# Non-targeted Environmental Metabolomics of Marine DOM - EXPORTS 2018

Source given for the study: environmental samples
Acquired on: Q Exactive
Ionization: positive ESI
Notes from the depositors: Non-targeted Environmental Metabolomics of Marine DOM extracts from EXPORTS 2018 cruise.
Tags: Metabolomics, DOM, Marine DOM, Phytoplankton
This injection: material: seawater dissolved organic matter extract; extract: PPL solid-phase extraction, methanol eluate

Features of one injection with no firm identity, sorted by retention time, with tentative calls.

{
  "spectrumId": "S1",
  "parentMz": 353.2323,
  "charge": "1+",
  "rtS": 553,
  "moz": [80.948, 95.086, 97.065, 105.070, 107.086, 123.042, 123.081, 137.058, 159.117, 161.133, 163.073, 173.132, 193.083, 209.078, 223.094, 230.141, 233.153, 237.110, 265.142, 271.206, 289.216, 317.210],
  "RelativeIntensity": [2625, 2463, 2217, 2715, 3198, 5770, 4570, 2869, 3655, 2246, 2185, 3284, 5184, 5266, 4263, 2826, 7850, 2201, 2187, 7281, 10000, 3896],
  "label": ["", "C7H11+", "C6H9O+", "C8H9+", "C8H11+", "", "", "", "C12H15+ (C8H18O5 lost)", "C12H17+ (C8H16O5 lost)", "", "C13H17+ (C7H16O5 lost)", "", "", "", "", "C15H21O2+ (C5H12O3 lost)", "", "", "C19H27O+ (CH6O4 lost)", "C19H29O2+ (CH2O2 + H2O lost)", ""]
}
C20H33O5+; most likely C20H32O5 as [M+H]+. No structure assigned.

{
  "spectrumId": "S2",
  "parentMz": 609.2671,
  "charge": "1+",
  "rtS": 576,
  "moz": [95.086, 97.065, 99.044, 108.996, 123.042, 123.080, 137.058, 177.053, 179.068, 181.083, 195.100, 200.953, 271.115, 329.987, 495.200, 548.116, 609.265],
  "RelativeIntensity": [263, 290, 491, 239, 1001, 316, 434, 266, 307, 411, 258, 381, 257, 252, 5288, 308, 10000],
  "label": ["C7H11+", "C6H9O+", "C5H7O2+", "", "C5H8NaO2+", "", "C6H10NaO2+", "C8H10NaO3+", "C8H12NaO3+", "C8H14NaO3+", "C9H16NaO3+", "", "C11H20NaO6+", "", "C26H32NaO8+ (C6H10O2 lost)", "", "precursor"]
}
Best ion formula, uncertain: C32H42NaO10+. Another ion of the same compound would help confirm this.

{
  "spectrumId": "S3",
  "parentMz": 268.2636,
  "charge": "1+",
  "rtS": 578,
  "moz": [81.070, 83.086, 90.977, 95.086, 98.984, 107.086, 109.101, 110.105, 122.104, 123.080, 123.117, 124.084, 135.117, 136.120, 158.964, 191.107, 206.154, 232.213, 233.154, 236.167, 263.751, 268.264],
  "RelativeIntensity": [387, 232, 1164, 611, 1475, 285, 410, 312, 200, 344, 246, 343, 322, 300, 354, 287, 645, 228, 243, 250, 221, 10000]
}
Best ion formula, uncertain: C17H34NO+. This scan alone may not settle the call.

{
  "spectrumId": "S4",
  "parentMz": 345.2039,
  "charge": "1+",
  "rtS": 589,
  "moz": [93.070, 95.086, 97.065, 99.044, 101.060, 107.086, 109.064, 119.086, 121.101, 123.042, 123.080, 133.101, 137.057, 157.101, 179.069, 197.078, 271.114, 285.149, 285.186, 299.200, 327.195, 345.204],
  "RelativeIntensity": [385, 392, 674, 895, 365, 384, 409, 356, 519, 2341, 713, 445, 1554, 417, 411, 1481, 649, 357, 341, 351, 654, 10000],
  "label": ["C7H9+", "C7H11+", "C6H9O+", "C5H7O2+", "C5H9O2+", "C8H11+", "C7H9O+", "C9H11+", "C9H13+", "C5H8NaO2+", "", "C10H13+", "C6H10NaO2+", "C12H13+ (C7H17NaO4 lost)", "C8H12NaO3+ (C11H18O lost)", "C8H14NaO4+ (C11H16 lost)", "", "", "C19H25O2+ (H5NaO2 lost)", "", "", "precursor"]
}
C19H30NaO4+; most likely C19H30O4 as [M+Na]+. No structure assigned. Another ion of the same compound would help confirm this.

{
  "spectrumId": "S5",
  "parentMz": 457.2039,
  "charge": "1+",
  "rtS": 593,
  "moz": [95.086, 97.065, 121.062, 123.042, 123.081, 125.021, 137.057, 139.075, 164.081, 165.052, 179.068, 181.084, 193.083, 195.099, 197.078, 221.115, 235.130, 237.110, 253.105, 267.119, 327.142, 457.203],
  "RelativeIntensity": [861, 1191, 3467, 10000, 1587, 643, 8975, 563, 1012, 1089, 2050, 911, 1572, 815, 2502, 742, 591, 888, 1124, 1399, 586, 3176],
  "label": ["C7H11+", "C6H9O+", "C6H10NaO+", "C5H8NaO2+", "", "C4H6NaO3+", "C6H10NaO2+", "C8H11O2+", "", "C7H10NaO3+", "C8H12NaO3+", "C8H14NaO3+", "C9H14NaO3+", "C9H16NaO3+", "C8H14NaO4+", "C11H18NaO3+", "C12H20NaO3+", "C11H18NaO4+", "C11H18NaO5+", "", "C14H24NaO7+ (C6H10O3 lost)", "precursor"]
}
C20H34NaO10+; most likely C20H34O10 as [M+Na]+. No structure assigned.

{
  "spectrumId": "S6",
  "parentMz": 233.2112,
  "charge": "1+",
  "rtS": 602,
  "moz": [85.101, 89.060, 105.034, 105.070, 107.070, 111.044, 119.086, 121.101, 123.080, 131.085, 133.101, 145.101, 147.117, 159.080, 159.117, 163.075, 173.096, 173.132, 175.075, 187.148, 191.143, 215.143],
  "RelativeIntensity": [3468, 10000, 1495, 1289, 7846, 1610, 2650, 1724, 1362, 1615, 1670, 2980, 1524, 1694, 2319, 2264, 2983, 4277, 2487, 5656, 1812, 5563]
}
C13H29O3+; most likely C13H28O3 as [M+H]+. No structure assigned.

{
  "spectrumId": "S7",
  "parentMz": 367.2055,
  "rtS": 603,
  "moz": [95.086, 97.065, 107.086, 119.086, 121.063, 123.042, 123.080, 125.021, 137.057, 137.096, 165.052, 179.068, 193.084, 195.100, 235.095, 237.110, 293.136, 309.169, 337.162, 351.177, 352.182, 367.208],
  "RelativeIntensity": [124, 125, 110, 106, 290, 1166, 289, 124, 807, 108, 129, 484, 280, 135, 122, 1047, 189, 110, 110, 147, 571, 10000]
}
Small ions: 137.096 C9H13O+, 119.086 C9H11+, 107.086 C8H11+, 97.065 C6H9O+, 95.086 C7H11+.

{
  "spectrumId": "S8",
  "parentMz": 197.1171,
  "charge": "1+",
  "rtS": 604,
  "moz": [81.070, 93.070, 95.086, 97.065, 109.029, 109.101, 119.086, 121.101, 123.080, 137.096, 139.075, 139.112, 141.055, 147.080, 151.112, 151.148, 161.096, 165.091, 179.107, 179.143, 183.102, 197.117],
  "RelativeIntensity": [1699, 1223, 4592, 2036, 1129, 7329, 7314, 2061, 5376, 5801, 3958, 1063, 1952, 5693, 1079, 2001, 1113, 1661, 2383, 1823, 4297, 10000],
  "label": ["C6H9+ (C5H8O3 lost)", "C7H9+ (C4H8O3 lost)", "C7H11+ (C4H6O3 lost)", "C6H9O+ (C5H8O2 lost)", "C6H5O2+ (C5H12O lost)", "C8H13+ (C3H4O3 lost)", "C9H11+ (C2H6O3 lost)", "C9H13+ (C2H4O3 lost)", "", "C9H13O+ (C2H4O2 lost)", "C8H11O2+ (C3H6O lost)", "C9H15O+ (C2H2O2 lost)", "C7H9O3+ (C4H8 lost)", "C10H11O+ (CH6O2 lost)", "C10H15O+ (CH2O2 lost)", "", "C11H13O+ (2 H2O lost)", "C10H13O2+ (CH4O lost)", "C11H15O2+ (H2O lost)", "", "C10H15O3+ (CH2 lost)", "precursor"]
}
The ion is C11H17O3+. This scan alone may not settle the call.
